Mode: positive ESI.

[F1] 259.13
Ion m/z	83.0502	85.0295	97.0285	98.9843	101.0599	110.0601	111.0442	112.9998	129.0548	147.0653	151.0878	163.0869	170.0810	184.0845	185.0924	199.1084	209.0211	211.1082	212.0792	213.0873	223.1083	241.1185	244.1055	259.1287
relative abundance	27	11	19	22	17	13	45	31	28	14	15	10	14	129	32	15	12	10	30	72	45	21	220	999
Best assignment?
By mass alone: 170.0810 C8H12NO3+, 147.0653 C6H11O4+, 129.0548 C6H9O3+, 111.0442 C6H7O2+, 110.0601 C6H8NO+, 101.0599 C5H9O2+, 97.0285 C5H5O2+. Elutes at 0.8 min.

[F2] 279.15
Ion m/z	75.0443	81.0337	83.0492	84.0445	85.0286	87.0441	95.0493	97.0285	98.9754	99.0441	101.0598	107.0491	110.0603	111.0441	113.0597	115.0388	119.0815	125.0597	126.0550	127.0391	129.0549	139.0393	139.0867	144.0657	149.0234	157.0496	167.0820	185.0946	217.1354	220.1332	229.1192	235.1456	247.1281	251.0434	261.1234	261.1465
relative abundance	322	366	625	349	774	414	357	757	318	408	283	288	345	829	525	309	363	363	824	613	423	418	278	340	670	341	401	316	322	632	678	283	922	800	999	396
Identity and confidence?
By mass alone: 144.0657 C6H10NO3+, 119.0815 C4H11N2O2+, 107.0491 C7H7O+, 95.0493 C6H7O+, 84.0445 C4H6NO+, 83.0492 C5H7O+, 81.0337 C5H5O+, 75.0443 C3H7O2+. Possible markers: 84.0445 (glutamate or glutamine fragment). Elutes at 0.6 min.

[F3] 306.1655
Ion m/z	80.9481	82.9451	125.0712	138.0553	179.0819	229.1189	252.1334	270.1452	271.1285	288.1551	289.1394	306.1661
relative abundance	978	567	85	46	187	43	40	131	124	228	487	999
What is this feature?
By mass alone: 125.0712 C6H9N2O+. Elutes at 0.6 min.

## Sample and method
Source given for the study: environmental samples
Instrument: Q Exactive
Preparation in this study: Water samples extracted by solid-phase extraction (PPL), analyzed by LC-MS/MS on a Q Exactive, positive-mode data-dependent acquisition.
Extract: solid-phase extraction (PPL)
Material: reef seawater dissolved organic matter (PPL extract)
Setting: coral reef, Moorea
Study: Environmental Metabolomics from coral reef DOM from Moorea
